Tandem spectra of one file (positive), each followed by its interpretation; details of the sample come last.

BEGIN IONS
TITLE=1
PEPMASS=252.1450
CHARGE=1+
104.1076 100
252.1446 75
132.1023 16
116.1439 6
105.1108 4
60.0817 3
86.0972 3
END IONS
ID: Likely formula C10H22NO6 ([M]+, ion C10H22NO6+). Retention 1.6 min.
Ranked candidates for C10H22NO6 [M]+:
C[N+](C)(C)CCOC(=O)C(O)C(O)C(O)CO (in silico): 0.20
something else: 0.80
Annotated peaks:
252.1446: C10H22NO6+ (precursor)
132.1023: C6H14NO2+
116.1439: C7H18N+
104.1076: C5H14NO+

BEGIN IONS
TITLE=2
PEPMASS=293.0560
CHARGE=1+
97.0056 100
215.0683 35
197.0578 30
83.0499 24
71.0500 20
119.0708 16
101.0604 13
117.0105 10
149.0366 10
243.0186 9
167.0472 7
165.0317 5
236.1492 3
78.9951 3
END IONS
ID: Likely formula C7H18O8P2 ([M+H]+, ion C7H19O8P2+). This scan alone may not settle the call. Retention 1.6 min.
Ranked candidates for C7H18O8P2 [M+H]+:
CP(=O)(O)OCC(CO)(CO)COP(C)(=O)O: 0.37
something else: 0.63
Annotated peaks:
243.0186: C6H13O6P2+
197.0578: C6H14O5P+
167.0472: C5H12O4P+
165.0317: C5H10O4P+
149.0366: C5H10O3P+
119.0708: C5H11O3+
101.0604: C5H9O2+
97.0056: CH6O3P+
83.0499: C5H7O+
71.0500: C4H7O+

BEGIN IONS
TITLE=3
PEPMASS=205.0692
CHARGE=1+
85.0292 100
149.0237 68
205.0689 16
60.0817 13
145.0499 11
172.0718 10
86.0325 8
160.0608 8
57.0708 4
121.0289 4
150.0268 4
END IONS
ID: Likely Mannitol, OCC(O)C(O)C(O)C(O)CO or a close isomer (C6H14O6, [M+Na]+). Retention 1.6 min.
Ranked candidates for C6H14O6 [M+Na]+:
Mannitol, OCC(O)C(O)C(O)C(O)CO: 0.90
something else: 0.10
Annotated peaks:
205.0689: C6H14NaO6+ (precursor)
145.0499: C6H9O4+
85.0292: C4H5O2+
57.0708: C4H9+

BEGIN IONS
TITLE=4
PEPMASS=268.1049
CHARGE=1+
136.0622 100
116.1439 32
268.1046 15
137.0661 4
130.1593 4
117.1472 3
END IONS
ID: Tentatively Adenosine, Nc1ncnc2c1ncn2C1OC(CO)C(O)C1O (C10H13N5O4, [M+H]+). Retention 1.7 min.
Ranked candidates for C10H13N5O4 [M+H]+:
Adenosine, Nc1ncnc2c1ncn2C1OC(CO)C(O)C1O: 0.56
something else: 0.44
Annotated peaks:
268.1046: C10H14N5O4+ (precursor)
136.0622: C5H6N5+

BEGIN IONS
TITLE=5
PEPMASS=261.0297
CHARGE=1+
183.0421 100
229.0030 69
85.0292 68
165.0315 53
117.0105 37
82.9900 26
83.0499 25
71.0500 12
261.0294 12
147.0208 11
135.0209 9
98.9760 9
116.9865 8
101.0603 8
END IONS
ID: Likely calcium adduct ion: CaC8H13O7+. Retention 1.7 min.

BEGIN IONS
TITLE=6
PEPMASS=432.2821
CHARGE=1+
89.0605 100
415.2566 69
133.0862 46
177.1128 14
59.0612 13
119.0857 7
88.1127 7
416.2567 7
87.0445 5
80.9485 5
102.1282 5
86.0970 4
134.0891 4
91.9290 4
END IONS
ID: Likely Nonaethylene glycol, OCCOCCOCCOCCOCCOCCOCCOCCOCCO (C18H38O10, [M+NH4]+). Retention 1.7 min.
Ranked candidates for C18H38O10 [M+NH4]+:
Nonaethylene glycol, OCCOCCOCCOCCOCCOCCOCCOCCOCCO: 0.85
something else: 0.15
Annotated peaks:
415.2566: C18H39O10+
177.1128: C8H17O4+ from *CCOCCOCCOCCO
133.0862: C6H13O3+ from *CCOCCOCCO
119.0857: C9H11+
89.0605: C4H9O2+ from *CCOCCO
87.0445: C4H7O2+

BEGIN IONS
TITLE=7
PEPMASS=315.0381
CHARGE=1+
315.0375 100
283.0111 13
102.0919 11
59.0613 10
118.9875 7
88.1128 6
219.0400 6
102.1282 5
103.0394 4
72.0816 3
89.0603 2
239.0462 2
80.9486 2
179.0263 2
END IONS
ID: Best ion formula, uncertain: C7H18NaO8P2+. This scan alone may not settle the call. Retention 1.7 min.

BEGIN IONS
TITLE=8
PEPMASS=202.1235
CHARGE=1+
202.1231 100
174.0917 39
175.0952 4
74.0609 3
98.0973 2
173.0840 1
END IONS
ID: Tentatively 6-ethoxy-2,4-dimethylquinoline, CCOc1ccc2nc(C)cc(C)c2c1 (C13H15NO, [M+H]+). Retention 1.7 min.
Ranked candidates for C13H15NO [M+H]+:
6-ethoxy-2,4-dimethylquinoline, CCOc1ccc2nc(C)cc(C)c2c1: 0.65
something else: 0.35
Annotated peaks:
202.1231: C13H16NO+ (precursor)
174.0917: C11H12NO+
98.0973: C6H12N+
74.0609: C3H8NO+

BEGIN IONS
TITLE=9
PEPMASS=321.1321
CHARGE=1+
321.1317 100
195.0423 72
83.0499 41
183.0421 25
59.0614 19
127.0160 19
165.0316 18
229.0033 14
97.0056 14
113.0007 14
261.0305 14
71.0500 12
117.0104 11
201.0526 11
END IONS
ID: Low-mass fragments fit 59.0614 C2H7N2+. Retention 1.7 min.

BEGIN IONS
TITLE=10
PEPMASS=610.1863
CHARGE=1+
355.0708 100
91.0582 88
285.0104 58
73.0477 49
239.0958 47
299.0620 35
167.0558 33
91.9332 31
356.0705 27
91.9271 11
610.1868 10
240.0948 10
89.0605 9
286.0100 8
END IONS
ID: Reads as siloxane background ion. Retention 1.7 min.

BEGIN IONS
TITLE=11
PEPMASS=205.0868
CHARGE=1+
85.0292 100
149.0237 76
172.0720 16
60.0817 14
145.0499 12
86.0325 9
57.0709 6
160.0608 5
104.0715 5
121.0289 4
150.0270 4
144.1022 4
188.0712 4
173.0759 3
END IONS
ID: Best ion formula, uncertain: C12H13O3+. Retention 1.7 min.
Ranked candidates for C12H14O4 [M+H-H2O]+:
Monobutyl phthalate, CCCCOC(=O)c1ccccc1C(=O)O: 0.15
something else: 0.85
Annotated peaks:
149.0237: C8H5O3+
121.0289: C7H5O2+
85.0292: C4H5O2+
57.0709: C4H9+

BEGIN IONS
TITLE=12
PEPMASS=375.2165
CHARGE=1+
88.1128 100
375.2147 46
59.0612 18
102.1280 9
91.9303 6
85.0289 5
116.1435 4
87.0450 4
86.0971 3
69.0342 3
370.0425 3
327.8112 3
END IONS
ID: Composition C22H31O5+; not identified further. This scan alone may not settle the call. Much of the strong signal is not assigned to this ion. Retention 1.7 min.

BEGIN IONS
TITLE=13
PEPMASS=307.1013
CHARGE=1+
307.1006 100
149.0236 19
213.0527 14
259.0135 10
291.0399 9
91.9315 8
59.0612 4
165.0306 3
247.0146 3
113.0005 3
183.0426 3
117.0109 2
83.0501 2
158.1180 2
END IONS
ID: Best ion formula, uncertain: C10H20NaO9+. This ion alone may not settle the call. Retention 1.7 min.

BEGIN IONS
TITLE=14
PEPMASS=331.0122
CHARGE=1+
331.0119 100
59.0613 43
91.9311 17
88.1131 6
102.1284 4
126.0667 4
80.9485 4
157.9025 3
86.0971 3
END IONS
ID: Best ion formula, uncertain: C7H18KO8P2+. This ion alone may not settle the call. Retention 1.7 min.

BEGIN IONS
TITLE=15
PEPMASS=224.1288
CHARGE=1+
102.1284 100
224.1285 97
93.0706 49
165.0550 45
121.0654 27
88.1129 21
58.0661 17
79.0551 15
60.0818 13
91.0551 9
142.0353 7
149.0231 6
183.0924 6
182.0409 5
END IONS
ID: Composition C12H18NO3+; not identified further. Retention 1.8 min.
Annotated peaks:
224.1285: C12H18NO3+ (precursor)
165.0550: C9H9O3+
121.0654: C8H9O+
93.0706: C7H9+
91.0551: C7H7+
88.1129: C5H14N+
79.0551: C6H7+
60.0818: C3H10N+
58.0661: C3H8N+

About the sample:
Source: Homo sapiens
Instrument: Q-Exactive
Preparation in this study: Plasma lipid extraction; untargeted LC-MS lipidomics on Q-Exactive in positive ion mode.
Method: positive mode LC-MS, Q-Exactive
Clinical group: early-stage lung cancer
Material: plasma
Data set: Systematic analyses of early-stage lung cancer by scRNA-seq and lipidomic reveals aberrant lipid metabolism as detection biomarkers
